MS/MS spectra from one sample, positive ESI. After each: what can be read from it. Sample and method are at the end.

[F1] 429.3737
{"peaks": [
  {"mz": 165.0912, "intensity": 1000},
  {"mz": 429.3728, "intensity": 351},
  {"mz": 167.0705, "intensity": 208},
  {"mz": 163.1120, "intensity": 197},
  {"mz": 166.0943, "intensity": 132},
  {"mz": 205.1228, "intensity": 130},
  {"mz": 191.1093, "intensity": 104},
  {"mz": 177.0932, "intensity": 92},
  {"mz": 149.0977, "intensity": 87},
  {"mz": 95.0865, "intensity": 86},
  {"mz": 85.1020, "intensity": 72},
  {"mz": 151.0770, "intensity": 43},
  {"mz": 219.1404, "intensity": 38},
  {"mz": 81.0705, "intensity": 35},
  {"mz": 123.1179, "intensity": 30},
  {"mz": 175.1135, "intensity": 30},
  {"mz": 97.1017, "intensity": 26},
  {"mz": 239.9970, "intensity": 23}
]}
Ion formula C29H49O2+; adduct and structure open. Likely class: Prenol lipids. A better scan would help confirm this. (p = 0.93). tR 395 s.
Candidates for C29H48O2 [M+H]+, with the chance of each: C=C(C)CCCC(C)CCCC(C)CCCC1(C)CCc2c(C)c(O)c(C)c(C)c2O1 (30%) | C=C(C)C(CCC(C)CCCC(C)C)CCC1(C)CCc2c(C)c(O)c(C)c(C)c2O1 (3%) | not listed (67%)
Peak assignments: 85.1020 = C6H13+ | 95.0865 = C7H11+ | 163.1120 = C11H15O+ | 165.0912 = C10H13O2+ | 205.1228 = C13H17O2+ | 429.3728 = precursor

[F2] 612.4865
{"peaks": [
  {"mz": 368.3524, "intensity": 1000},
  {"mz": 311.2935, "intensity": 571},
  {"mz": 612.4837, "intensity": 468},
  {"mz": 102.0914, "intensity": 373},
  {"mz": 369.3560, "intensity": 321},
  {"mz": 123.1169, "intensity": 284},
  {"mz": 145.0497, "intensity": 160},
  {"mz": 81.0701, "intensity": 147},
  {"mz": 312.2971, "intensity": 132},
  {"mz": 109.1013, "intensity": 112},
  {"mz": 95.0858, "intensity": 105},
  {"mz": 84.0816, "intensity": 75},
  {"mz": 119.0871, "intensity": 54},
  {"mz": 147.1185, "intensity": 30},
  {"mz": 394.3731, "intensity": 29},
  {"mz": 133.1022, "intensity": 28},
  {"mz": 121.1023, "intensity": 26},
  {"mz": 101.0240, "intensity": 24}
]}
Ion formula probably C35H66NO7+. (p = 0.62). tR 395 s.
Candidates for C35H65NO7 [M+H]+, with the chance of each: CCCCCCCCCCCCCCCCCC(=O)OCCN1C(C)(C)CC(OC(=O)CCC(=O)OCCO)CC1(C)C (in silico) (20%) | not listed (80%)
Peak assignments: 81.0701 = C6H9+ | 84.0816 = C5H10N+ | 95.0858 = C7H11+ | 102.0914 = C5H12NO+ | 109.1013 = C8H13+ | 145.0497 = C6H9O4+ | 311.2935 = C20H39O2+ | 368.3524 = C23H46NO2+ | 612.4837 = precursor

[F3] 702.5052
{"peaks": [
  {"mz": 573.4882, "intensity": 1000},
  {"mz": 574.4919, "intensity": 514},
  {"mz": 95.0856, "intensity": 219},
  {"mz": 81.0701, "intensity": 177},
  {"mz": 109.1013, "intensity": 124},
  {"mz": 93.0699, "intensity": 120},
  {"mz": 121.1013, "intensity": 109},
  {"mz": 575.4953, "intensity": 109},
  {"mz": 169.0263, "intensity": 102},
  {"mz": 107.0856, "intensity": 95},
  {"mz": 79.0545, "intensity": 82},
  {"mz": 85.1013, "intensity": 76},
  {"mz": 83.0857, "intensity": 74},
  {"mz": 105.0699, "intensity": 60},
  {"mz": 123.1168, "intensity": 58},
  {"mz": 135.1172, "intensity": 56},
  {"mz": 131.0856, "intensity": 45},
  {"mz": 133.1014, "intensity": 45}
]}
Ion formula probably C38H73NO8P+. (p = 0.68). tR 395 s.
Candidates for C38H69O8P [M+NH4]+, with the chance of each: CCC=CCC=CCC=CCCCCCCCC(=O)OC(COC(=O)CCCCCCCCCCCCCCC)COP(=O)(O)OC (13%) | not listed (87%)
Peak assignments: 79.0545 = C6H7+ | 81.0701 = C6H9+ | 83.0857 = C6H11+ | 85.1013 = C6H13+ | 93.0699 = C7H9+ | 95.0856 = C7H11+ | 105.0699 = C8H9+ | 107.0856 = C8H11+ | 109.1013 = C8H13+ | 121.1013 = C9H13+ | 131.0856 = C10H11+ | 133.1014 = C10H13+ | 135.1172 = C10H15+ | 169.0263 = C4H10O5P+ | 573.4882 = C37H65O4+

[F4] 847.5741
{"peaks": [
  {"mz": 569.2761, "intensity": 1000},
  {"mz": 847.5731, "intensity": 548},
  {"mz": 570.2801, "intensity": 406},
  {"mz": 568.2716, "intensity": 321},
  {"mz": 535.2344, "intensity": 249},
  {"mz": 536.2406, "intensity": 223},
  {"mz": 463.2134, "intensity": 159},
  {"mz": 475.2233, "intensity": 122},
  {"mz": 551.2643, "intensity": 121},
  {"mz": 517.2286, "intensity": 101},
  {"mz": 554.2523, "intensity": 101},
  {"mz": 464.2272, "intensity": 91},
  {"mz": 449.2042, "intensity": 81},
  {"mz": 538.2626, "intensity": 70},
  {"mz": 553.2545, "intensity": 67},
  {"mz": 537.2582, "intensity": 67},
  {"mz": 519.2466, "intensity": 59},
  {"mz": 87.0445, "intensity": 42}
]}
Ion formula probably C53H75N4O5+. (p = 0.67). tR 397 s.
Peak assignments: 87.0445 = C4H7O2+ | 449.2042 = C33H25N2+ | 463.2134 = C29H27N4O2+ | 475.2233 = C28H31N2O5+ | 535.2344 = C32H31N4O4+ | 536.2406 = C34H34NO5+ | 551.2643 = C33H35N4O4+ | 554.2523 = C32H34N4O5+• | 568.2716 = C33H36N4O5+• | 569.2761 = C33H37N4O5+ | 847.5731 = precursor

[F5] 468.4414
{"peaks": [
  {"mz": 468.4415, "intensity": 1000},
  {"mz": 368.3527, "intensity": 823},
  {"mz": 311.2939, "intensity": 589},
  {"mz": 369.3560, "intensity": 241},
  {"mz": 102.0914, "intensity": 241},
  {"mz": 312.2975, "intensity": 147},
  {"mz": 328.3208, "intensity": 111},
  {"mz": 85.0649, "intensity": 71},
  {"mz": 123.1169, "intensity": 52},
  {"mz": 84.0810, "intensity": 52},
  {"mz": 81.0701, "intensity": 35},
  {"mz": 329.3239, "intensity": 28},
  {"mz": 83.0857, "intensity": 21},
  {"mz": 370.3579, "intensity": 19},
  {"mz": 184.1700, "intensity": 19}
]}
[M+H]+ of C29H57NO3; a weak lead is CCCCCCCCCCCCCCCCCC(=O)OCCN1C(C)(C)CC(O)CC1(C)C or something close to it. Likely class: Fatty Acyls. (p = 0.62). tR 398 s.
Candidates for C29H57NO3 [M+H]+, with the chance of each: CCCCCCCCCCCCCCCCCC(=O)OCCN1C(C)(C)CC(O)CC1(C)C (62%) | not listed (38%)
Peak assignments: 81.0701 = C6H9+ | 84.0810 = C5H10N+ | 85.0649 = C5H9O+ | 102.0914 = C5H12NO+ | 311.2939 = C20H39O2+ | 328.3208 = C20H42NO2+ | 368.3527 = C23H46NO2+ | 468.4415 = precursor

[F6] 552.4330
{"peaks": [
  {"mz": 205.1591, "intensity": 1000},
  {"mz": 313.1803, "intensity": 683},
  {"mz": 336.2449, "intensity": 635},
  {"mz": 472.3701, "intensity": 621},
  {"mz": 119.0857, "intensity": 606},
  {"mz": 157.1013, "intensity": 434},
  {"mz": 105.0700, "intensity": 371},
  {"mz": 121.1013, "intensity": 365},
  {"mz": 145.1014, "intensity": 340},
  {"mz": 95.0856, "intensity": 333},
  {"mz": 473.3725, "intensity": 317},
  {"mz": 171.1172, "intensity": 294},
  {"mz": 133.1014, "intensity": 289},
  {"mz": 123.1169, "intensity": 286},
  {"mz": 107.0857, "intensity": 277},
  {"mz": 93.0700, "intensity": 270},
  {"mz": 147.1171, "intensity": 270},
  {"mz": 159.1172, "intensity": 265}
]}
Low-mass fragments fit 171.1172 C13H15+, 159.1172 C12H15+, 157.1013 C12H13+, 147.1171 C11H15+, 145.1014 C11H13+, 133.1014 C10H13+, 121.1013 C9H13+, 119.0857 C9H11+, 107.0857 C8H11+, 105.0700 C8H9+, 95.0856 C7H11+, 93.0700 C7H9+. tR 398 s.

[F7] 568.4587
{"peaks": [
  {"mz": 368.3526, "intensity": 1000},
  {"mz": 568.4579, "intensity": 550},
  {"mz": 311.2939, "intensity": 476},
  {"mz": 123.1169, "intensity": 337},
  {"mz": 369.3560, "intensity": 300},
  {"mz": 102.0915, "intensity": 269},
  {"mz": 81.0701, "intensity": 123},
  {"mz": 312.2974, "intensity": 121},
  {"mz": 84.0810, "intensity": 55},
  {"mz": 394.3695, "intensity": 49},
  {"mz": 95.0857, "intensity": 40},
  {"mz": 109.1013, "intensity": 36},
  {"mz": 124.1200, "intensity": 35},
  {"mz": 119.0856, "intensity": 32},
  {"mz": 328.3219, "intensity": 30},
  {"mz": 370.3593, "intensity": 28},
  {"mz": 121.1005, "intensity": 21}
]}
Ion C33H62NO6+, likely [M+H]+ of C33H61NO6; structure open. (p = 0.83). tR 400 s.
Candidates for C33H61NO6 [M+H]+, with the chance of each: CCCCCCCCCCCCCCCCCC(=O)OCCN1C(C)(C)CC(OC(=O)CCC(=O)O)CC1(C)C (in silico) (21%) | not listed (79%)
Peak assignments: 81.0701 = C6H9+ | 84.0810 = C5H10N+ | 102.0915 = C5H12NO+ | 311.2939 = C20H39O2+ | 368.3526 = C23H46NO2+ | 394.3695 = C25H48NO2+ | 568.4579 = precursor

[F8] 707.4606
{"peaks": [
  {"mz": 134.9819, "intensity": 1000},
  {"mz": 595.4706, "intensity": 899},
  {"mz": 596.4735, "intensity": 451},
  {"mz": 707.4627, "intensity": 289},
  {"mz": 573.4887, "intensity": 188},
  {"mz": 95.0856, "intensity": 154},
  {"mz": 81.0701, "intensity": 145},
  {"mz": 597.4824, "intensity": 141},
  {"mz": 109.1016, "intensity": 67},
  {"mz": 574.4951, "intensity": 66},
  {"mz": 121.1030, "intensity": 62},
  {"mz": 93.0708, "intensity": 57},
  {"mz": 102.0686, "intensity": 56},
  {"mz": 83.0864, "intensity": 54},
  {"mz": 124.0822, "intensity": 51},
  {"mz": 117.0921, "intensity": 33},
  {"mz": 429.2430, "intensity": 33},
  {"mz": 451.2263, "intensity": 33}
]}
Ion formula probably C38H69NaO8P+. A better scan would help confirm this. (p = 0.78). tR 400 s.
Candidates for C38H69O8P [M+Na]+, with the chance of each: CCC=CCC=CCC=CCCCCCCCC(=O)OC(COC(=O)CCCCCCCCCCCCCCC)COP(=O)(O)OC (12%) | CCCC=CCC=CCCCCCCCC(=O)OC(COC(=O)CCCCCCCC=CCCCCCCCC)COP(=O)(O)OC (4%) | CCC=CCC=CCC=CCCCCCCCCCC(=O)OC(COC(=O)CCCCCCCCCCCCC)COP(=O)(O)OC (4%) | not listed (80%)
Peak assignments: 81.0701 = C6H9+ | 83.0864 = C6H11+ | 93.0708 = C7H9+ | 95.0856 = C7H11+ | 109.1016 = C8H13+ | 134.9819 = CH5NaO4P+ | 597.4824 = C37H66NaO4+ | 707.4627 = precursor

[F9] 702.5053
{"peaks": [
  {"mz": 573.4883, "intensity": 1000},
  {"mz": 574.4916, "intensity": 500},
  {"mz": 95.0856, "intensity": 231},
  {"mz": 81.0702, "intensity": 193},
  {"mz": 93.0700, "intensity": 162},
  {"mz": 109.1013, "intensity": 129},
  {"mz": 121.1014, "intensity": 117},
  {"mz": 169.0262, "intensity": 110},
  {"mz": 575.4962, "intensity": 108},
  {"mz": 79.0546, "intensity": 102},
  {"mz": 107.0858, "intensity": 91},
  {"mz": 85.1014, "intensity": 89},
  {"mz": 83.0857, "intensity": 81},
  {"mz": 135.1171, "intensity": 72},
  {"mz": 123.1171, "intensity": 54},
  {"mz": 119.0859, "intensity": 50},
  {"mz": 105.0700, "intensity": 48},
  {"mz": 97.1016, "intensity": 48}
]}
Ion formula probably C38H73NO8P+. (p = 0.68). tR 401 s.
Candidates for C38H69O8P [M+NH4]+, with the chance of each: CCC=CCC=CCC=CCCCCCCCC(=O)OC(COC(=O)CCCCCCCCCCCCCCC)COP(=O)(O)OC (13%) | not listed (87%)
Peak assignments: 79.0546 = C6H7+ | 81.0702 = C6H9+ | 83.0857 = C6H11+ | 85.1014 = C6H13+ | 93.0700 = C7H9+ | 95.0856 = C7H11+ | 97.1016 = C7H13+ | 105.0700 = C8H9+ | 107.0858 = C8H11+ | 109.1013 = C8H13+ | 119.0859 = C9H11+ | 121.1014 = C9H13+ | 135.1171 = C10H15+ | 169.0262 = C4H10O5P+ | 573.4883 = C37H65O4+

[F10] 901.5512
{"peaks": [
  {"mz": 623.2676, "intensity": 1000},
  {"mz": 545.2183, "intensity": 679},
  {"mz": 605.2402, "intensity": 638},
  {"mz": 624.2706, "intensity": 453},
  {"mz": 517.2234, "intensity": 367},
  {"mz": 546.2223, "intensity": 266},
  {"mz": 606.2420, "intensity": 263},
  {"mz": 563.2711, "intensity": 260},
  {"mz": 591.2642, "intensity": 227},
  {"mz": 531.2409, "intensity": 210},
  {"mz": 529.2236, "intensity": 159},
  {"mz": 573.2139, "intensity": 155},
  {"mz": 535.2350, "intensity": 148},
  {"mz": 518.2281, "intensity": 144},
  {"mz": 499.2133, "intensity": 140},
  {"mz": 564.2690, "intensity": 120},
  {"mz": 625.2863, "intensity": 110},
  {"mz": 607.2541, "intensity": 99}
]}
Ion C55H73N4O7+, likely [M+H]+ of C55H72N4O7; structure open. Likely class: Tetrapyrroles and derivatives. A better scan would help confirm this. (p = 0.82). tR 401 s.
Candidates for C55H72N4O7 [M+H]+, with the chance of each: C=Cc1c(C)c2cc3nc(c4c5[nH]c(cc6nc(cc1[nH]2)C(C=O)=C6CC)c(C)c5C(=O)C4(O)C(=O)OC)C(CCC(=O)OCC=C(C)CCCC(C)CCCC(C)CCCC(C)C)C3C (20%) | not listed (80%)
Peak assignments: 535.2350 = C32H31N4O4+ | 545.2183 = C33H29N4O4+ | 564.2690 = C31H38N3O7+ | 573.2139 = C34H29N4O5+ | 591.2642 = C35H35N4O5+ | 605.2402 = C35H33N4O6+ | 607.2541 = C35H35N4O6+ | 625.2863 = C41H39NO5+•

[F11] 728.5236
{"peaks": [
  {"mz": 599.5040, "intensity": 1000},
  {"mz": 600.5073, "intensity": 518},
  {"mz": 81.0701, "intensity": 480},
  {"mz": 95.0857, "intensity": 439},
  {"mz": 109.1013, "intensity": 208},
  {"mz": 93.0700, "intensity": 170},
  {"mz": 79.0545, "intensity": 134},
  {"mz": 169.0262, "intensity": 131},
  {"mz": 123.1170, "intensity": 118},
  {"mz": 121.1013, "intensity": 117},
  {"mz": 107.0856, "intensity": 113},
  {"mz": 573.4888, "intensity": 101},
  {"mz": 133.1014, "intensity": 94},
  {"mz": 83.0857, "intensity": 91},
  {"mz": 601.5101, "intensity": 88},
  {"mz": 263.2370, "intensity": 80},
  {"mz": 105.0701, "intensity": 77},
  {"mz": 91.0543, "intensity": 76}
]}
[M+NH4]+ of C40H71O8P; probably CCCCCC=CCC=CCCCCCCCC(=O)OCC(COP(=O)(O)OC)OC(=O)CCCCCCCC=CCC=CCCCCC or a near isomer. (p = 0.72). tR 402 s.
Candidates for C40H71O8P [M+NH4]+, with the chance of each: CCCCCC=CCC=CCCCCCCCC(=O)OCC(COP(=O)(O)OC)OC(=O)CCCCCCCC=CCC=CCCCCC (72%) | CCC=CCC=CCC=CCCCCCCCCCC(=O)OC(COC(=O)CCCCCCCC=CCCCCCC)COP(=O)(O)OC (3%) | not listed (25%)
Peak assignments: 79.0545 = C6H7+ | 81.0701 = C6H9+ | 83.0857 = C6H11+ | 91.0543 = C7H7+ | 93.0700 = C7H9+ | 95.0857 = C7H11+ | 105.0701 = C8H9+ | 107.0856 = C8H11+ | 109.1013 = C8H13+ | 121.1013 = C9H13+ | 133.1014 = C10H13+ | 169.0262 = C4H10O5P+ | 263.2370 = C18H31O+ | 573.4888 = C37H65O4+ | 599.5040 = C39H67O4+

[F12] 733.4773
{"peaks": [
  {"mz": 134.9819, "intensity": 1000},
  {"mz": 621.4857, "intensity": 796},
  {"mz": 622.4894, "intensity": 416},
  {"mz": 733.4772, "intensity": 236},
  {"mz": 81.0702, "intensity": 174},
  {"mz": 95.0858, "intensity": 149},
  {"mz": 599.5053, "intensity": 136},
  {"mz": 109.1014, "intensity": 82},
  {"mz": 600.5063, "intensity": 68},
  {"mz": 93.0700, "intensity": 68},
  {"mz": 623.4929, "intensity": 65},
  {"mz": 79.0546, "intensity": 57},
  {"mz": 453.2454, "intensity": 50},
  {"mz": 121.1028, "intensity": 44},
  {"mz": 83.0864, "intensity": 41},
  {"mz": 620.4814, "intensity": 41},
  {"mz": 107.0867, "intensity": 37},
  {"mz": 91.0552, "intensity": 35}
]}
[M+Na]+ of C40H71O8P; a weak lead is CCCCCC=CCC=CCCCCCCCC(=O)OCC(COP(=O)(O)OC)OC(=O)CCCCCCCC=CCC=CCCCCC or something close to it. (p = 0.61). tR 402 s.
Candidates for C40H71O8P [M+Na]+, with the chance of each: CCCCCC=CCC=CCCCCCCCC(=O)OCC(COP(=O)(O)OC)OC(=O)CCCCCCCC=CCC=CCCCCC (61%) | CCC=CCC=CCC=CCCCCCCCCCC(=O)OC(COC(=O)CCCCCCCC=CCCCCCC)COP(=O)(O)OC (4%) | not listed (35%)
Peak assignments: 79.0546 = C6H7+ | 81.0702 = C6H9+ | 83.0864 = C6H11+ | 93.0700 = C7H9+ | 95.0858 = C7H11+ | 109.1014 = C8H13+ | 134.9819 = CH5NaO4P+ | 599.5053 = C39H67O4+ | 733.4772 = precursor

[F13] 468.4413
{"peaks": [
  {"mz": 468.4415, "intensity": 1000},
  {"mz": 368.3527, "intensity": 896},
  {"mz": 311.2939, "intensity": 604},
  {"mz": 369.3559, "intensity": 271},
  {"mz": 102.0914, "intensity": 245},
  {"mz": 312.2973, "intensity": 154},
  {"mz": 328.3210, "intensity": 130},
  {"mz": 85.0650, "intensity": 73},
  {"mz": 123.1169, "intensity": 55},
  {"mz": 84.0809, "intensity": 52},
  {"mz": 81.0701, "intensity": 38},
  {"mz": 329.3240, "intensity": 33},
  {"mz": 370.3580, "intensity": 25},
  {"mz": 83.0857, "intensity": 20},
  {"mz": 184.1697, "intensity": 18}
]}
[M+H]+ of C29H57NO3; a weak lead is CCCCCCCCCCCCCCCCCC(=O)OCCN1C(C)(C)CC(O)CC1(C)C or something close to it. Likely class: Fatty Acyls. (p = 0.63). tR 403 s.
Candidates for C29H57NO3 [M+H]+, with the chance of each: CCCCCCCCCCCCCCCCCC(=O)OCCN1C(C)(C)CC(O)CC1(C)C (63%) | not listed (37%)
Peak assignments: 81.0701 = C6H9+ | 84.0809 = C5H10N+ | 85.0650 = C5H9O+ | 102.0914 = C5H12NO+ | 311.2939 = C20H39O2+ | 328.3210 = C20H42NO2+ | 368.3527 = C23H46NO2+ | 468.4415 = precursor

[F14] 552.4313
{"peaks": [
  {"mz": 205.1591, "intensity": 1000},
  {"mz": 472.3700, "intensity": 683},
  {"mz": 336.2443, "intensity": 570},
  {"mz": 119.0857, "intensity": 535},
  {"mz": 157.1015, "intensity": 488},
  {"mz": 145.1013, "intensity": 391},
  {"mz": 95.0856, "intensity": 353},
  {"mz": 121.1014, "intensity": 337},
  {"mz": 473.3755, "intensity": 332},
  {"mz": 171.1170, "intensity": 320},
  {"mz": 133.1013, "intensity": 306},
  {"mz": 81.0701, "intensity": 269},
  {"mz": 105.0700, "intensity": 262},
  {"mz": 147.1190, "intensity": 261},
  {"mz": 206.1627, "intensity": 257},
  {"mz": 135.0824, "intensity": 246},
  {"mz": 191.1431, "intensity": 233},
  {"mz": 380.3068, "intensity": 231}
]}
Low-mass fragments fit 171.1170 C13H15+, 157.1015 C12H13+, 145.1013 C11H13+, 133.1013 C10H13+, 121.1014 C9H13+, 119.0857 C9H11+, 105.0700 C8H9+, 95.0856 C7H11+, 81.0701 C6H9+. tR 403 s.

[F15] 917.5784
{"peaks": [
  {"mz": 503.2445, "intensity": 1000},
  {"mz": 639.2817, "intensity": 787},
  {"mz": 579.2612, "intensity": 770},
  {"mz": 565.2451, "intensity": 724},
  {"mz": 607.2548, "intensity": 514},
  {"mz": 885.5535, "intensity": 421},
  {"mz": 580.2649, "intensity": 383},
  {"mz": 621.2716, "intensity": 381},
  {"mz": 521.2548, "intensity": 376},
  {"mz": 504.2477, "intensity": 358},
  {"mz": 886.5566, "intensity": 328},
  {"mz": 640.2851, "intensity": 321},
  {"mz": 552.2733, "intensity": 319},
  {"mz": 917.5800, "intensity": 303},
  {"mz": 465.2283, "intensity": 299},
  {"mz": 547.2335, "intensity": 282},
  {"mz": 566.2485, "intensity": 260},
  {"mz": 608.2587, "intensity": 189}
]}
Ion formula probably C56H77N4O7+. (p = 0.54). tR 405 s.
Candidates for C56H76N4O7 [M+H]+, with the chance of each: C=Cc1c(C)c2cc3nc(c4c5nc(cc6[nH]c(cc1[nH]2)c(C)c6CC)C(C)=C5C(=O)OC4(OC)C(=O)OC)C(CCC(=O)OCC=C(C)CCCC(C)CCCC(C)CCCC(C)C)C3C (26%) | C=Cc1c2[nH]c(c1C)C=C1N=C(C(=C(O)C(=O)OC)C3=NC(=CC4=NC(=C2)C(C)=C4CC)C(C)=C3C(=O)OC)C(CCC(=O)OCC=C(C)CCCC(C)CCCC(C)CCCC(C)C)C1C (4%) | not listed (70%)
Peak assignments: 547.2335 = C33H31N4O4+ | 565.2451 = C33H33N4O5+ | 579.2612 = C34H35N4O5+ | 607.2548 = C35H35N4O6+ | 621.2716 = C36H37N4O6+ | 639.2817 = C36H39N4O7+ | 885.5535 = C55H73N4O6+ (loss of CH4O) | 886.5566 = C55H74N4O6+• | 917.5800 = precursor

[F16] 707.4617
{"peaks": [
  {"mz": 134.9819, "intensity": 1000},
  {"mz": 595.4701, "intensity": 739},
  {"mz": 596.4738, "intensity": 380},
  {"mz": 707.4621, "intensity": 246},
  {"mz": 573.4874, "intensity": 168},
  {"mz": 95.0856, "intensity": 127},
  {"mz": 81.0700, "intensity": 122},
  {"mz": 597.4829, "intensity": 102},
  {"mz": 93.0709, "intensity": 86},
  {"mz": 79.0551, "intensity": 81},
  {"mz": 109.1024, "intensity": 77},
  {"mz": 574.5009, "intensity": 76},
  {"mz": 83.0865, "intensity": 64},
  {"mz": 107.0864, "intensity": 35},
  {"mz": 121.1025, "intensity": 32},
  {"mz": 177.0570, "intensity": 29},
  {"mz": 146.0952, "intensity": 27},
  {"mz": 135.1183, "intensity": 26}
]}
Ion formula probably C38H69NaO8P+. A better scan would help confirm this. (p = 0.77). tR 406 s.
Candidates for C38H69O8P [M+Na]+, with the chance of each: CCC=CCC=CCC=CCCCCCCCC(=O)OC(COC(=O)CCCCCCCCCCCCCCC)COP(=O)(O)OC (12%) | CCCC=CCC=CCCCCCCCC(=O)OC(COC(=O)CCCCCCCC=CCCCCCCCC)COP(=O)(O)OC (4%) | CCC=CCC=CCC=CCCCCCCCCCC(=O)OC(COC(=O)CCCCCCCCCCCCC)COP(=O)(O)OC (4%) | not listed (80%)
Peak assignments: 79.0551 = C6H7+ | 81.0700 = C6H9+ | 83.0865 = C6H11+ | 93.0709 = C7H9+ | 95.0856 = C7H11+ | 134.9819 = CH5NaO4P+ | 597.4829 = C37H66NaO4+ | 707.4621 = precursor

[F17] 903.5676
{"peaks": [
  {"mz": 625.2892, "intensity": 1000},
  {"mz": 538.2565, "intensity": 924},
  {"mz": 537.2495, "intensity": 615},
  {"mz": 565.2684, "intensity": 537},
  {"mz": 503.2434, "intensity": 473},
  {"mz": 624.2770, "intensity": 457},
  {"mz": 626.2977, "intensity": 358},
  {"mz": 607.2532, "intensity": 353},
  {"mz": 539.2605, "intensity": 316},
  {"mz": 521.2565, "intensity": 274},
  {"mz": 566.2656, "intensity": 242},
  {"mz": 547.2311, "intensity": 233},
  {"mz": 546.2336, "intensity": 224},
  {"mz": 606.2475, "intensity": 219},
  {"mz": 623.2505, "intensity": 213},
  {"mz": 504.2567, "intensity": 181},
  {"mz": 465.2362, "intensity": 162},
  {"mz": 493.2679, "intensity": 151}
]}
Ion C55H75N4O7+, likely [M+H]+ of C55H74N4O7; structure open. Likely class: Tetrapyrroles and derivatives. A better scan would help confirm this. (p = 0.71). tR 406 s.
Candidates for C55H74N4O7 [M+H]+, with the chance of each: C=Cc1c(C)c2cc3nc(c4c5nc(cc6[nH]c(cc1[nH]2)c(C)c6CC)C(C)=C5C(=O)OC4(O)C(=O)OC)C(CCC(=O)OCC=C(C)CCCC(C)CCCC(C)CCCC(C)C)C3C (9%) | CCC1=C(C)C2=NC1=CC1=C(C)C3=C(O)C(O)(C(=O)OC)C(=C4NC(=CC5=NC(=C2)C(C(C)=O)=C5C)C(C)C4CCC(=O)OCC=C(C)CCCC(C)CCCC(C)CCCC(C)C)C3=N1 (5%) | not listed (86%)
Peak assignments: 537.2495 = C32H33N4O4+ | 546.2336 = C31H34N2O7+• | 566.2656 = C34H36N3O5+ | 606.2475 = C37H36NO7+ | 607.2532 = C35H35N4O6+ | 623.2505 = C35H35N4O7+ | 625.2892 = C37H41N2O7+ | 626.2977 = C37H42N2O7+•

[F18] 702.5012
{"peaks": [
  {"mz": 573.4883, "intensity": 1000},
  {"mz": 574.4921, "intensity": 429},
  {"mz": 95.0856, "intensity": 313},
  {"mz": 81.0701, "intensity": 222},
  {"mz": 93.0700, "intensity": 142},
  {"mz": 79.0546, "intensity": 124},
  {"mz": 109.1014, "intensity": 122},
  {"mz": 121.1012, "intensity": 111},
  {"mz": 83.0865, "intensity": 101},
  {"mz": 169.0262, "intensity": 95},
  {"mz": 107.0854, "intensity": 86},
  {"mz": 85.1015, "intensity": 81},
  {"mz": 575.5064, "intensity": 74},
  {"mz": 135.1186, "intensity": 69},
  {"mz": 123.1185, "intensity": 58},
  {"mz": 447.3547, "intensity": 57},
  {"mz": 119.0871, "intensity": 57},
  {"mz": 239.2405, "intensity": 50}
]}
Ion formula probably C38H73NO8P+. (p = 0.68). tR 406 s.
Candidates for C38H69O8P [M+NH4]+, with the chance of each: CCC=CCC=CCC=CCCCCCCCC(=O)OC(COC(=O)CCCCCCCCCCCCCCC)COP(=O)(O)OC (13%) | not listed (87%)
Peak assignments: 79.0546 = C6H7+ | 81.0701 = C6H9+ | 83.0865 = C6H11+ | 85.1015 = C6H13+ | 93.0700 = C7H9+ | 95.0856 = C7H11+ | 107.0854 = C8H11+ | 109.1014 = C8H13+ | 121.1012 = C9H13+ | 169.0262 = C4H10O5P+ | 573.4883 = C37H65O4+ | 575.5064 = C37H67O4+

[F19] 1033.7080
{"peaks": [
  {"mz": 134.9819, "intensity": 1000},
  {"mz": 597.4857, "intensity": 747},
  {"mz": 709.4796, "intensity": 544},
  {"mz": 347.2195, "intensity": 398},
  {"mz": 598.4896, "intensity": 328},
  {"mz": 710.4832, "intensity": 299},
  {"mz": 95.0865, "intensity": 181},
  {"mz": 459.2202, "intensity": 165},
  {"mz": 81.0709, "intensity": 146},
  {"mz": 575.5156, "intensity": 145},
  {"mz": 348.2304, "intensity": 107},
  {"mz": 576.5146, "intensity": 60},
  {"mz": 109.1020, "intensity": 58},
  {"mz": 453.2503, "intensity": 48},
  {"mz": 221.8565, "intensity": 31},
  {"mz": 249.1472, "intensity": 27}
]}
Low-mass fragments fit 109.1020 C8H13+, 95.0865 C7H11+, 81.0709 C6H9+. tR 407 s.

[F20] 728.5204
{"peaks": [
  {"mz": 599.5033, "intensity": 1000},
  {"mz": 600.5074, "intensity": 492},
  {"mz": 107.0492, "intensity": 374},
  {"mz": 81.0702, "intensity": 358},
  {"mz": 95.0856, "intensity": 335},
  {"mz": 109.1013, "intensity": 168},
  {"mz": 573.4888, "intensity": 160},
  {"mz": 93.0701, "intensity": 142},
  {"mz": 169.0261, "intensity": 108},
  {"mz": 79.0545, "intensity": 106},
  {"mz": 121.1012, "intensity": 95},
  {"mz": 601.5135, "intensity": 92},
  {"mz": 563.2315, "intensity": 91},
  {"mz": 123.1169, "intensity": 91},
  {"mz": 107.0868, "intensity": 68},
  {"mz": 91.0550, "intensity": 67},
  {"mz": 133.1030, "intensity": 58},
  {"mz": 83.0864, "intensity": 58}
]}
[M+NH4]+ of C40H71O8P; probably CCCCCC=CCC=CCCCCCCCC(=O)OCC(COP(=O)(O)OC)OC(=O)CCCCCCCC=CCC=CCCCCC or a near isomer. (p = 0.71). tR 408 s.
Candidates for C40H71O8P [M+NH4]+, with the chance of each: CCCCCC=CCC=CCCCCCCCC(=O)OCC(COP(=O)(O)OC)OC(=O)CCCCCCCC=CCC=CCCCCC (71%) | CCC=CCC=CCC=CCCCCCCCCCC(=O)OC(COC(=O)CCCCCCCC=CCCCCCC)COP(=O)(O)OC (3%) | not listed (26%)
Peak assignments: 79.0545 = C6H7+ | 81.0702 = C6H9+ | 83.0864 = C6H11+ | 91.0550 = C7H7+ | 93.0701 = C7H9+ | 95.0856 = C7H11+ | 107.0492 = C7H7O+ | 109.1013 = C8H13+ | 121.1012 = C9H13+ | 169.0261 = C4H10O5P+ | 573.4888 = C37H65O4+ | 599.5033 = C39H67O4+

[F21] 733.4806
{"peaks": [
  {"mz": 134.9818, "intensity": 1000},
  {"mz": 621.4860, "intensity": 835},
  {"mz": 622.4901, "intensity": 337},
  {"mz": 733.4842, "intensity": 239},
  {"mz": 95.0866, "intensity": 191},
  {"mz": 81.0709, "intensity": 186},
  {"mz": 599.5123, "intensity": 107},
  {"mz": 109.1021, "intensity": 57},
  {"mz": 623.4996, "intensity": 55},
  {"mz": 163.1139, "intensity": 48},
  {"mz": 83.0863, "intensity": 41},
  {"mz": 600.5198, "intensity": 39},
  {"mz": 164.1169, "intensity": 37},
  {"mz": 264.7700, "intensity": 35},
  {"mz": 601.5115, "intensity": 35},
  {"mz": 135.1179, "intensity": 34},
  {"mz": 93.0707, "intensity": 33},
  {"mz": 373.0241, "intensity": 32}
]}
[M+Na]+ of C40H71O8P; a weak lead is CCCCCC=CCC=CCCCCCCCC(=O)OCC(COP(=O)(O)OC)OC(=O)CCCCCCCC=CCC=CCCCCC or something close to it. A better scan would help confirm this. (p = 0.57). tR 408 s.
Candidates for C40H71O8P [M+Na]+, with the chance of each: CCCCCC=CCC=CCCCCCCCC(=O)OCC(COP(=O)(O)OC)OC(=O)CCCCCCCC=CCC=CCCCCC (57%) | CCC=CCC=CCC=CCCCCCCCCCC(=O)OC(COC(=O)CCCCCCCC=CCCCCCC)COP(=O)(O)OC (3%) | not listed (40%)
Peak assignments: 81.0709 = C6H9+ | 83.0863 = C6H11+ | 95.0866 = C7H11+ | 109.1021 = C8H13+ | 134.9818 = CH5NaO4P+ | 623.4996 = C39H68NaO4+ | 733.4842 = precursor

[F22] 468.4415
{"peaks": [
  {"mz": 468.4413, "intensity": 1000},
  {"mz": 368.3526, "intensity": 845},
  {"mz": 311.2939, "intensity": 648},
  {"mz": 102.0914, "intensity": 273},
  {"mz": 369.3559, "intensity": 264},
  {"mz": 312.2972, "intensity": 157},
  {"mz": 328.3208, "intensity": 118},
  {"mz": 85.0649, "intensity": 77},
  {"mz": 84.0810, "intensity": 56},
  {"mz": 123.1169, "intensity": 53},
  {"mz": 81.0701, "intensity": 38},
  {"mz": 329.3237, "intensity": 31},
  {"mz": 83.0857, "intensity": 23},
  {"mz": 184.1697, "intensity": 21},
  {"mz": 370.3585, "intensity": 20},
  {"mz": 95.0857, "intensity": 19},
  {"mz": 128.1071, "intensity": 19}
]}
[M+H]+ of C29H57NO3; a weak lead is CCCCCCCCCCCCCCCCCC(=O)OCCN1C(C)(C)CC(O)CC1(C)C or something close to it. Likely class: Fatty Acyls. (p = 0.62). tR 408 s.
Candidates for C29H57NO3 [M+H]+, with the chance of each: CCCCCCCCCCCCCCCCCC(=O)OCCN1C(C)(C)CC(O)CC1(C)C (62%) | not listed (38%)
Peak assignments: 81.0701 = C6H9+ | 84.0810 = C5H10N+ | 85.0649 = C5H9O+ | 102.0914 = C5H12NO+ | 311.2939 = C20H39O2+ | 328.3208 = C20H42NO2+ | 368.3526 = C23H46NO2+ | 468.4413 = precursor

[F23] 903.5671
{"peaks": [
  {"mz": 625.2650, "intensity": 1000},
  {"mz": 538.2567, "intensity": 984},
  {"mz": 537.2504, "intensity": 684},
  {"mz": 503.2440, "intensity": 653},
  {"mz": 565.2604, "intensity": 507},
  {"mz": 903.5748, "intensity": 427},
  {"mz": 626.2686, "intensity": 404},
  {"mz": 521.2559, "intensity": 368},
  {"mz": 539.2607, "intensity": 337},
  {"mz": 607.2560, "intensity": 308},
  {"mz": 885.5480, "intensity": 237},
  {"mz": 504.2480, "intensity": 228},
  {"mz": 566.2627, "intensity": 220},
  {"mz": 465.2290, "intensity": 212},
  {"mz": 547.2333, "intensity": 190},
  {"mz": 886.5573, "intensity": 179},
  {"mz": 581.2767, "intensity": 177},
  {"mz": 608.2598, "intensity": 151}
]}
Ion C55H75N4O7+, likely [M+H]+ of C55H74N4O7; structure open. A better scan would help confirm this. (p = 0.70). tR 411 s.
Candidates for C55H74N4O7 [M+H]+, with the chance of each: C=Cc1c(C)c2cc3nc(c4c5nc(cc6[nH]c(cc1[nH]2)c(C)c6CC)C(C)=C5C(=O)OC4(O)C(=O)OC)C(CCC(=O)OCC=C(C)CCCC(C)CCCC(C)CCCC(C)C)C3C (7%) | CCC1=C(C)C2=NC1=CC1=C(C)C3=C(O)C(O)(C(=O)OC)C(=C4NC(=CC5=NC(=C2)C(C(C)=O)=C5C)C(C)C4CCC(=O)OCC=C(C)CCCC(C)CCCC(C)CCCC(C)C)C3=N1 (4%) | not listed (89%)
Peak assignments: 537.2504 = C32H33N4O4+ | 547.2333 = C33H31N4O4+ | 565.2604 = C36H37O6+ | 581.2767 = C34H37N4O5+ | 607.2560 = C35H35N4O6+ | 625.2650 = C35H37N4O7+ | 885.5480 = C55H73N4O6+ (loss of H2O) | 886.5573 = C55H74N4O6+•

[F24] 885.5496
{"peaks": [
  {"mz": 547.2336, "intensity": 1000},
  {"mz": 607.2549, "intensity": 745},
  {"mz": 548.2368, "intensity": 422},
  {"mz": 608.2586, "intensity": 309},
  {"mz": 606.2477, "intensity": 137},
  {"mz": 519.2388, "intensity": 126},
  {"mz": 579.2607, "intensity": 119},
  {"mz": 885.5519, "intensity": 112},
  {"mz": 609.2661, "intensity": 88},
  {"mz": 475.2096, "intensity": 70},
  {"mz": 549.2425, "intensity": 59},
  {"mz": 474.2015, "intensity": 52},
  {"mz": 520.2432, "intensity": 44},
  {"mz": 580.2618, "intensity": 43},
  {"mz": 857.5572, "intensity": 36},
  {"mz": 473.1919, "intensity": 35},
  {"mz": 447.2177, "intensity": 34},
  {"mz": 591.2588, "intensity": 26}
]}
Ion C55H73N4O6+, likely [M+H]+ of C55H72N4O6; structure open. Likely class: Tetrapyrroles and derivatives. (p = 0.88). tR 412 s.
Candidates for C55H72N4O6 [M+H]+, with the chance of each: C=CC1=C(C)C2=NC1=CC1=NC(=C(CC)C1=CO)C=c1[nH]c3c(c1C)C(=O)C(C(=O)OC)C=3C1=NC(=C2)C(C)C1CCC(=O)OCC=C(C)CCCC(C)CCCC(C)CCCC(C)C (30%) | C=CC1=C(C)C2=NC1=CC1=NC(=CC3=NC4=C(C5=NC(=C2)C(C)C5CCC(=O)OCC=C(C)CCCC(C)CCCC(C)CCCC(C)C)C(O)(C(=O)OC)C(=O)C4=C3C)C(CC)=C1C (7%) | C=CC1=C2C=C3N=C(C=c4[nH]c5c(c4C)C(=O)C(C(=O)OC)C=5C4=NC(=CC(=N2)C1=CO)C(C)C4CCC(=O)OCC=C(C)CCCC(C)CCCC(C)CCCC(C)C)C(CC)=C3C (4%) | not listed (59%)
Peak assignments: 474.2015 = C27H28N3O5+ | 475.2096 = C29H31O6+ | 519.2388 = C32H31N4O3+ | 547.2336 = C33H31N4O4+ | 579.2607 = C34H35N4O5+ | 606.2477 = C35H34N4O6+• | 607.2549 = C35H35N4O6+ | 885.5519 = precursor

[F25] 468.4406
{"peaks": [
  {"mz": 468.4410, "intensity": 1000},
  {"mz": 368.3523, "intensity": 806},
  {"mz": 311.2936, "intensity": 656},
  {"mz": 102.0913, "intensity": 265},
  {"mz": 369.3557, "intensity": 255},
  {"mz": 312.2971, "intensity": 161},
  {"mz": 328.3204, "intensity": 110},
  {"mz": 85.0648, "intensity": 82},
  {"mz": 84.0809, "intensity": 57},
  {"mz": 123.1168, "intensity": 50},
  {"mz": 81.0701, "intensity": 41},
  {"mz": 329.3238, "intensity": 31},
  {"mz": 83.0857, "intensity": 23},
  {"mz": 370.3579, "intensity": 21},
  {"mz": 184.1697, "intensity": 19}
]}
[M+H]+ of C29H57NO3; a weak lead is CCCCCCCCCCCCCCCCCC(=O)OCCN1C(C)(C)CC(O)CC1(C)C or something close to it. Likely class: Fatty Acyls. (p = 0.62). tR 413 s.
Candidates for C29H57NO3 [M+H]+, with the chance of each: CCCCCCCCCCCCCCCCCC(=O)OCCN1C(C)(C)CC(O)CC1(C)C (62%) | not listed (38%)
Peak assignments: 81.0701 = C6H9+ | 84.0809 = C5H10N+ | 85.0648 = C5H9O+ | 102.0913 = C5H12NO+ | 311.2936 = C20H39O2+ | 328.3204 = C20H42NO2+ | 368.3523 = C23H46NO2+ | 468.4410 = precursor

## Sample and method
Source: Zea mays
Mass spectrometer: Q-Exactive
Preparation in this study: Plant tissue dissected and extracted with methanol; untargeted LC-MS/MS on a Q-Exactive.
Treatment: untreated control
Material: corn plant tissue
Extract: methanol
Study: Corn-Bacillus Interaction V
Repository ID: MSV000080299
